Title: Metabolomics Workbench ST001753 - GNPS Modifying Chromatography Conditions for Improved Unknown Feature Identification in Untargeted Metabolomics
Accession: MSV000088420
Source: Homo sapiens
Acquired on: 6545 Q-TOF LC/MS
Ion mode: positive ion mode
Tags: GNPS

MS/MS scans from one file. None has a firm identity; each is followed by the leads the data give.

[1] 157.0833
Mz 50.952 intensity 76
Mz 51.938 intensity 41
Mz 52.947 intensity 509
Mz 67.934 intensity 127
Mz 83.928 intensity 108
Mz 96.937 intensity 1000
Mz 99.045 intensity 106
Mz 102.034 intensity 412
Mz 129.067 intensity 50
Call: Likely inorganic or metal-containing ion. (p = 0.80)

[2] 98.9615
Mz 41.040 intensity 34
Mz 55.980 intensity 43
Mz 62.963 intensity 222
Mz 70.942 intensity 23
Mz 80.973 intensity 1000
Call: Likely inorganic or metal-containing ion. (p = 0.80)

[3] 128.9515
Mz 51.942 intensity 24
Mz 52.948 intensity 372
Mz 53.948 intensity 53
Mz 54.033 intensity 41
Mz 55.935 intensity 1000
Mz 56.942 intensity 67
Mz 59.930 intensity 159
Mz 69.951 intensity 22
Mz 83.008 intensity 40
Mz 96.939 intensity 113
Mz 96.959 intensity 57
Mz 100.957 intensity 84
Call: Likely inorganic or metal-containing ion. (p = 0.80)

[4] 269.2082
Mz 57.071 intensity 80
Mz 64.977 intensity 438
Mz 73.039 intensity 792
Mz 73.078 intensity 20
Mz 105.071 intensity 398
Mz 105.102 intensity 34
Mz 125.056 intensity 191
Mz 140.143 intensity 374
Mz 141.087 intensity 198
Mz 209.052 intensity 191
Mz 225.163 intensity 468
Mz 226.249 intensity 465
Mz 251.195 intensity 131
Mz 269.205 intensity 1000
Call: Unknown.

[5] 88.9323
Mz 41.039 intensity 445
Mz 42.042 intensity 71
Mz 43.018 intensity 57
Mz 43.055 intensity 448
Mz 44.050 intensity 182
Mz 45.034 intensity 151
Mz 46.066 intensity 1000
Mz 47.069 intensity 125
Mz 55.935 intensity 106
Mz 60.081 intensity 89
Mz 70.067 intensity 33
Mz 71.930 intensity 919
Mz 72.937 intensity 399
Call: Probably not a sample metabolite as such: iron adduct ion, FeHO2+. (p = 0.97)

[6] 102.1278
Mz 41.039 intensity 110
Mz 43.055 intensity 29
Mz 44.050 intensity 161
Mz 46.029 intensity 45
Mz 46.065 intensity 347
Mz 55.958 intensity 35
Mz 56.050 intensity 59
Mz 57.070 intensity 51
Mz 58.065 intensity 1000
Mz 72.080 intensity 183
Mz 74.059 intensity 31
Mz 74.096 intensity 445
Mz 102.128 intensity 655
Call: [M+H]+ of C6H15N, probably Triethylamine, CCN(CC)CC. Likely class: Organonitrogen compounds. (p = 0.80).
Annotated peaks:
  m/z 41.039 C3H5+ (C3H11N lost)
  m/z 44.050 C2H6N+ (C4H10 lost)
  m/z 46.065 C2H8N+ (C4H8 lost)
  m/z 57.070 C4H9+ (C2H7N lost)
  m/z 58.065 C3H8N+ (C3H8 lost)
  m/z 72.080 C4H10N+ (C2H6 lost)
  m/z 74.096 C4H12N+ (C2H4 lost)
  m/z 102.128 C6H16N+ precursor
Possible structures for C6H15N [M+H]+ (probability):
  Triethylamine, CCN(CC)CC: 80%
  not listed: 20%

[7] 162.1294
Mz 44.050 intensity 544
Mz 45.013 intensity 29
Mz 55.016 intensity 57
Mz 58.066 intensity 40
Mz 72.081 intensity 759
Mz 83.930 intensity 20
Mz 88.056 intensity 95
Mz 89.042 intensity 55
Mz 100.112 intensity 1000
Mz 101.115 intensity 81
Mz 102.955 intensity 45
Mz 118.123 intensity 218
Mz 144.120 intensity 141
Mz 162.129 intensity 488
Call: Losses from the precursor: H2O to 144.120. Small ions: 100.112 C6H14N+, 72.081 C4H10N+, 44.050 C2H6N+.

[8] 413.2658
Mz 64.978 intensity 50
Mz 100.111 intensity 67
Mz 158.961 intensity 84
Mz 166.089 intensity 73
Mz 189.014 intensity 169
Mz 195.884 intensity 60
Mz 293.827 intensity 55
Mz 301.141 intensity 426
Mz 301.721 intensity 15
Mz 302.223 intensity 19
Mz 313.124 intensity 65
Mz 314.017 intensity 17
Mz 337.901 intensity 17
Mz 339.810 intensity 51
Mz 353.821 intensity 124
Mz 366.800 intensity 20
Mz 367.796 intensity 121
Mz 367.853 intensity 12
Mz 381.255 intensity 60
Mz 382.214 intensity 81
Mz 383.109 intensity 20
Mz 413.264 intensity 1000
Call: Tentatively Diisooctyl phthalate, CC(C)CCCCCOC(=O)c1ccccc1C(=O)OCCCCCC(C)C or a related isomer (C24H38O4, [M+Na]+).

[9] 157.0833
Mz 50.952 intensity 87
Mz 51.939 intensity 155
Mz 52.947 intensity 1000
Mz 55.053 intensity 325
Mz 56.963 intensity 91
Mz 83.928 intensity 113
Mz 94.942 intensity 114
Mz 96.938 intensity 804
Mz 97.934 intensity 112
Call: Likely inorganic or metal-containing ion. (p = 0.80)

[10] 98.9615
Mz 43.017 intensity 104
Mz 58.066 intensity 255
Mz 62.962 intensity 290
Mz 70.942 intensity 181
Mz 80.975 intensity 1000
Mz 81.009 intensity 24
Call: Likely inorganic or metal-containing ion. (p = 0.80)

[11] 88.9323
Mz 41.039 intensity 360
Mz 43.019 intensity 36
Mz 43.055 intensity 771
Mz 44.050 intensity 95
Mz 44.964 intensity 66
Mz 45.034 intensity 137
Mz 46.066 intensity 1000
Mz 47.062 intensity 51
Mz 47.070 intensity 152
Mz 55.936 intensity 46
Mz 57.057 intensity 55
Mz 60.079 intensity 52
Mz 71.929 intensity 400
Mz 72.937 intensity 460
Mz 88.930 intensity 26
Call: Probably not a sample metabolite as such: iron adduct ion, FeHO2+. (p = 0.97)

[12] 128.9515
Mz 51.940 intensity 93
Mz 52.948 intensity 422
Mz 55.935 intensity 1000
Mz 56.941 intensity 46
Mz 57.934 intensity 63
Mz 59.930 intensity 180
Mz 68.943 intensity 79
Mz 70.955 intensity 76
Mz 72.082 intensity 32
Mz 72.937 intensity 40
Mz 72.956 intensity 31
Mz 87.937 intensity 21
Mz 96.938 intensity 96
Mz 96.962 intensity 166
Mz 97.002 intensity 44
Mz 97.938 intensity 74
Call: Likely inorganic or metal-containing ion. (p = 0.80)

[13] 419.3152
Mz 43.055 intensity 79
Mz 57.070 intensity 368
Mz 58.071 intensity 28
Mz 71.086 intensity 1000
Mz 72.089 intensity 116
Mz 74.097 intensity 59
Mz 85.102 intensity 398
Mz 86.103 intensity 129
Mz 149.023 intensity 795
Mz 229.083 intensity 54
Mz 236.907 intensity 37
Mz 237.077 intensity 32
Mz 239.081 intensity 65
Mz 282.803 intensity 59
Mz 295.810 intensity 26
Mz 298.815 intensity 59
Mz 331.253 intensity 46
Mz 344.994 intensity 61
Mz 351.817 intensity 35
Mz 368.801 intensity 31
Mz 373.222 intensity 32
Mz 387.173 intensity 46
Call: Ion formula probably C26H43O4+. The call may need more than this one scan. (p = 0.71).
Annotated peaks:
  m/z 57.070 C4H9+
  m/z 71.086 C5H11+
  m/z 85.102 C6H13+
  m/z 149.023 C8H5O3+

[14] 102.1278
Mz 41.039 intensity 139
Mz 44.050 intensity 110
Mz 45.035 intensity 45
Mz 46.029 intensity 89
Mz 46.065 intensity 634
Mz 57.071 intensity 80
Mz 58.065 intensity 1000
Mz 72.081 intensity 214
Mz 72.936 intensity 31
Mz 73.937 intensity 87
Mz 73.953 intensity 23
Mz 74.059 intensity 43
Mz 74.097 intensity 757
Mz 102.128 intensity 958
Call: [M+H]+ of C6H15N, probably Triethylamine, CCN(CC)CC. Likely class: Organonitrogen compounds. (p = 0.80).
Annotated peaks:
  m/z 41.039 C3H5+ (C3H11N lost)
  m/z 44.050 C2H6N+ (C4H10 lost)
  m/z 46.065 C2H8N+ (C4H8 lost)
  m/z 57.071 C4H9+ (C2H7N lost)
  m/z 58.065 C3H8N+ (C3H8 lost)
  m/z 72.081 C4H10N+ (C2H6 lost)
  m/z 74.097 C4H12N+ (C2H4 lost)
  m/z 102.128 C6H16N+ precursor
Possible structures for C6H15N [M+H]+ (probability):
  Triethylamine, CCN(CC)CC: 80%
  not listed: 20%

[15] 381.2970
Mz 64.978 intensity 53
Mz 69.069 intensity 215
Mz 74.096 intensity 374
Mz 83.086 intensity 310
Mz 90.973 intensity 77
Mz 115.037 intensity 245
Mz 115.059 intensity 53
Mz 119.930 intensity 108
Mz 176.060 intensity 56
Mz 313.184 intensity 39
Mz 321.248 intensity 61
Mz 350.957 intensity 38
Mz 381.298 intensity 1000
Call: Small ions: 83.086 C6H11+, 74.096 C4H12N+, 69.069 C5H9+.
